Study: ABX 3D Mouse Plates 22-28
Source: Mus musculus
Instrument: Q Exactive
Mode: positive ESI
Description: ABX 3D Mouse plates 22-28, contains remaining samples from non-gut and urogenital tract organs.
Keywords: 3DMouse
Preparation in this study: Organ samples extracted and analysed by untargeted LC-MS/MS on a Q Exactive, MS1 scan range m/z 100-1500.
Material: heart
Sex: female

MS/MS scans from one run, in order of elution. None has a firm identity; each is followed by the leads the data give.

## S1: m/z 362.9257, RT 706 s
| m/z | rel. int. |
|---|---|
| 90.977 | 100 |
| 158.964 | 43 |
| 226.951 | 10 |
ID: Reads as salt cluster ion (C5H5O10Na6+).

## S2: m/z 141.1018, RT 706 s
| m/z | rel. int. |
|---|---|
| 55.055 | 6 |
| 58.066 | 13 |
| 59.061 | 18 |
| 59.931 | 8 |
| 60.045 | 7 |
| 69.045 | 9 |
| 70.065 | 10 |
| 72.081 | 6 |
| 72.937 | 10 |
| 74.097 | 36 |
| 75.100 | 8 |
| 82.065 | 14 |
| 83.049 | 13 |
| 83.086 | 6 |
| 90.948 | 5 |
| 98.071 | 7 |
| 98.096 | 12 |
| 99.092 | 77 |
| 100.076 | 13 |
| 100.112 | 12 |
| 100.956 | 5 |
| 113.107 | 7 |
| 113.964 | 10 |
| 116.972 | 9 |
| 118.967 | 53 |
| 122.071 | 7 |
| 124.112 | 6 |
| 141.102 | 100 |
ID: Likely formula C7H12N2O ([M+H]+, ion C7H13N2O+).

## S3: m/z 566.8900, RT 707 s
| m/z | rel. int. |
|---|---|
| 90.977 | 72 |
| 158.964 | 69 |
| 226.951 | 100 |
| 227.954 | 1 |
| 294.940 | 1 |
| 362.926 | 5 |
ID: Likely inorganic or metal-containing ion.

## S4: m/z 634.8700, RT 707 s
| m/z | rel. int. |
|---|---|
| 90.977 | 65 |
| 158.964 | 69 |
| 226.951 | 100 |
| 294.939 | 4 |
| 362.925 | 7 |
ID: Likely inorganic or metal-containing ion.

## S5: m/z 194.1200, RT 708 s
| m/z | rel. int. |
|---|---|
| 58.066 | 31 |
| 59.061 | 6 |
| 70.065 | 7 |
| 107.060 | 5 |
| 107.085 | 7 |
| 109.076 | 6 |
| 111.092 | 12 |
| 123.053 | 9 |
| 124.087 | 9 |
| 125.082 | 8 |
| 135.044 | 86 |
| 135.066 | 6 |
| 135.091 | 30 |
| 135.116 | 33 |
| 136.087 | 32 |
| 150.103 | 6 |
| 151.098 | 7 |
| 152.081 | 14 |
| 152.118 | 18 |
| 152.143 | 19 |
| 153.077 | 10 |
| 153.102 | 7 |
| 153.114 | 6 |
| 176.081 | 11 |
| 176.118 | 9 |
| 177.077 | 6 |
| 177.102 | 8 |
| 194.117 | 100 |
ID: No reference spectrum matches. No confident formula. Low-mass fragments fit 58.066 C3H8N+.

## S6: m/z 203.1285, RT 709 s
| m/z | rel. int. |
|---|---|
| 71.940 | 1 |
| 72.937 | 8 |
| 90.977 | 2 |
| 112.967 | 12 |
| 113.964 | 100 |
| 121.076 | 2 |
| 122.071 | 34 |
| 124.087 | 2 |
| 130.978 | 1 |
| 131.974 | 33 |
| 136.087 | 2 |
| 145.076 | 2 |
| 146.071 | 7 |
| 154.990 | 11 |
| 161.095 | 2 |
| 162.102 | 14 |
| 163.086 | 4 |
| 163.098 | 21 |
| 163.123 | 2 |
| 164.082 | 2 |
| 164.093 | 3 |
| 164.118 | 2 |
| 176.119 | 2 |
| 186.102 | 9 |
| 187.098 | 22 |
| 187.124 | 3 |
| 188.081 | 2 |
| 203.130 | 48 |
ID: Ion formula probably C11H15N4+. A better scan would help confirm this. Some main peaks are unassigned, so the spectrum may be mixed.

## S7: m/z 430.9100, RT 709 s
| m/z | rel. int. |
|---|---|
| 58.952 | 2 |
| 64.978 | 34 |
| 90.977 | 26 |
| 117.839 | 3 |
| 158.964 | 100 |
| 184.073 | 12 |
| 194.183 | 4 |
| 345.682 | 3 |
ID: Likely inorganic or metal-containing ion.

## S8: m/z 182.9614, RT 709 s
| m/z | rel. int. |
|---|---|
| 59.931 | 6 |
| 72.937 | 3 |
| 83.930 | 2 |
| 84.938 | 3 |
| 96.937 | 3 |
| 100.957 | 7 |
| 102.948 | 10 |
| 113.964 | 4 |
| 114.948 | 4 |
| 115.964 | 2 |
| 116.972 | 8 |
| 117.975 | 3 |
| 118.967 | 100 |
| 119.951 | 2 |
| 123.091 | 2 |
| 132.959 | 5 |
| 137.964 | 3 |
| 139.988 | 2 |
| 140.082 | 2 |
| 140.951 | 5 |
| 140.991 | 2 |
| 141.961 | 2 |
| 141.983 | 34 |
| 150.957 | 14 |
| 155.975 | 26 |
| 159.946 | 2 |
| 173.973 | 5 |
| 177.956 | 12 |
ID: Likely inorganic or metal-containing ion.

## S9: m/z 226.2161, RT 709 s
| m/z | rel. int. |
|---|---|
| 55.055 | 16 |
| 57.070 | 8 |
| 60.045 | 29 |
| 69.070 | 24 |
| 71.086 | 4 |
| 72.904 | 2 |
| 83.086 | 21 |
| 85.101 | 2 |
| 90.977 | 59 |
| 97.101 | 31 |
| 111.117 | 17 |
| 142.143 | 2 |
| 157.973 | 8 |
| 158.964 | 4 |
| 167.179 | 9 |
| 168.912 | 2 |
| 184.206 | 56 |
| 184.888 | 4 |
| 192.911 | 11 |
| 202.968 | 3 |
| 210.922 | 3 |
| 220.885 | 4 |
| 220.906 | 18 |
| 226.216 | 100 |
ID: Composition C14H28NO+; not identified further.

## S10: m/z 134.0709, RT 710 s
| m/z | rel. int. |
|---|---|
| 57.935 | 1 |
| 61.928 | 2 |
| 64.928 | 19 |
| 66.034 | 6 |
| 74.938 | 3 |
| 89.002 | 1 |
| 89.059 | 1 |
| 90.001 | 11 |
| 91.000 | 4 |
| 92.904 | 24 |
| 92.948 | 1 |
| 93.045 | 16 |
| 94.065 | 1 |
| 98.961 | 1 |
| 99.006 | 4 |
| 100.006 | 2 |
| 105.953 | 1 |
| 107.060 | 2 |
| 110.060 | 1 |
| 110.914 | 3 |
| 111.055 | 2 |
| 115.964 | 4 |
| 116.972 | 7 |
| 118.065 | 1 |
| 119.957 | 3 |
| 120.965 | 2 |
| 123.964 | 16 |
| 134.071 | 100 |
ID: Ion formula probably C7H8N3+. May be an in-source fragment.

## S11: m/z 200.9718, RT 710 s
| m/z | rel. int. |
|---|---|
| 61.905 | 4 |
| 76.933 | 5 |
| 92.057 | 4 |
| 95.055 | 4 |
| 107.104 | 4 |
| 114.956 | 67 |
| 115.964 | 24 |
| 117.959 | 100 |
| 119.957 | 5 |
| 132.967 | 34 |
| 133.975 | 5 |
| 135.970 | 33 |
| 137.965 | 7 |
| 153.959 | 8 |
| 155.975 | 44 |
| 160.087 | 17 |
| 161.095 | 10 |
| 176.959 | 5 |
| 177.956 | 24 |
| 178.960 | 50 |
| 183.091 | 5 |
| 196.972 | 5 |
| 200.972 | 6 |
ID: Likely inorganic or metal-containing ion.

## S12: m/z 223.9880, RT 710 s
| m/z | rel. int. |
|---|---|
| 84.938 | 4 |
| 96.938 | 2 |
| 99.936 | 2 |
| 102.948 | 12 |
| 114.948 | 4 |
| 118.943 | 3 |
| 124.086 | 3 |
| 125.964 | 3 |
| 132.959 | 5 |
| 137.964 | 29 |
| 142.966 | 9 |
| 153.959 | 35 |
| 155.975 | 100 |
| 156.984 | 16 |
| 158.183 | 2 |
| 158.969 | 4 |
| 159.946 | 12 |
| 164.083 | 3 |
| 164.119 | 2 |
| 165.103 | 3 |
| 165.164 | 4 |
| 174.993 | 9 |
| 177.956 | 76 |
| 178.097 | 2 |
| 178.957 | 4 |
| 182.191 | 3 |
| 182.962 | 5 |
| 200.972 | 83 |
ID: Likely inorganic or metal-containing ion.

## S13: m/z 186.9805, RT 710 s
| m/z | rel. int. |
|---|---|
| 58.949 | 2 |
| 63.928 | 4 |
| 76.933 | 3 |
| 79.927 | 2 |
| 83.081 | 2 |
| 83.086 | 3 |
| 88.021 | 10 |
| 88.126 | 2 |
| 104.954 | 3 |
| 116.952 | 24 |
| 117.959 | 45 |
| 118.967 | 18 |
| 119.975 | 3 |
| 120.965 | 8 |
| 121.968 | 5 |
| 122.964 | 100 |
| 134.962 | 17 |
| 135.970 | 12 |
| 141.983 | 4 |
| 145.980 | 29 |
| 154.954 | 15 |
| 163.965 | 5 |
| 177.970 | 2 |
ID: Likely inorganic or metal-containing ion.

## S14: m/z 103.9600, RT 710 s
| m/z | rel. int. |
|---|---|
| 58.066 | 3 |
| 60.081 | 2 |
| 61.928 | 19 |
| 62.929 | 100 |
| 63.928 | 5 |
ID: Likely inorganic or metal-containing ion.

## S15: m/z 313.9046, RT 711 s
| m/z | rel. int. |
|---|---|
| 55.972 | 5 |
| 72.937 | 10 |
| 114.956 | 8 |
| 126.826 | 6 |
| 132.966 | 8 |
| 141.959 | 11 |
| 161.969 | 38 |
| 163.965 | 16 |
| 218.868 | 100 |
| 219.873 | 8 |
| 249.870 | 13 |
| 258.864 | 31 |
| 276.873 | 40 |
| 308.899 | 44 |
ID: Likely inorganic or metal-containing ion.

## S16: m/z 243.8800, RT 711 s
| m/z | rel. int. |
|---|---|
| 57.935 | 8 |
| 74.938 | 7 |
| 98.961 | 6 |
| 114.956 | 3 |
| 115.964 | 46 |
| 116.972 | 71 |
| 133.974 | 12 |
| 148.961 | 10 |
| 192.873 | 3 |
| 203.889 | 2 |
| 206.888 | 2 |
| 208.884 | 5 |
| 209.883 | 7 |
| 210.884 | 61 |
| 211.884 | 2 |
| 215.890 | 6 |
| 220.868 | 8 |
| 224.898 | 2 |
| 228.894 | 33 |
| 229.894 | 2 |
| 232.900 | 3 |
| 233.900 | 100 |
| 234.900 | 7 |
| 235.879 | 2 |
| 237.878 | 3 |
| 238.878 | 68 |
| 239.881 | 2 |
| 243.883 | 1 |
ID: Likely inorganic or metal-containing ion.

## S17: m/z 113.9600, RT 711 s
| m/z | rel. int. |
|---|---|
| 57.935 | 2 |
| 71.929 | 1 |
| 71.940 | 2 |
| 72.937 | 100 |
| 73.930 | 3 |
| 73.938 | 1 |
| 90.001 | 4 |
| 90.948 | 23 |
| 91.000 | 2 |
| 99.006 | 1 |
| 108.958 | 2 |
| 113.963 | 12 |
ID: Likely inorganic or metal-containing ion.

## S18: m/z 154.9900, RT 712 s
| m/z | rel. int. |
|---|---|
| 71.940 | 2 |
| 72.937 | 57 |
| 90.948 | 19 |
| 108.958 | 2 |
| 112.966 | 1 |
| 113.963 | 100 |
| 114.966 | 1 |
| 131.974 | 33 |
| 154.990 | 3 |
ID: Likely inorganic or metal-containing ion.

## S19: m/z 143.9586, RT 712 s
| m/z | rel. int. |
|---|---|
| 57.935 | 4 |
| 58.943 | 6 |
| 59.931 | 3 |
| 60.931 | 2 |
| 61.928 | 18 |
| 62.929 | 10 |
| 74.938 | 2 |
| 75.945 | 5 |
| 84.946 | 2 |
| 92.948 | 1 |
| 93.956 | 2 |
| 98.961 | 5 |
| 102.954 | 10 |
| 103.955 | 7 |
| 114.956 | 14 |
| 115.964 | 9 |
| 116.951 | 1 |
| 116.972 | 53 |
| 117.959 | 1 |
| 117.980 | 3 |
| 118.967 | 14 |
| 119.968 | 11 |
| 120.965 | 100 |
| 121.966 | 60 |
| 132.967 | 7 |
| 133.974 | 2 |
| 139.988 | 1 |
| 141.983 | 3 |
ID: Likely inorganic or metal-containing ion.
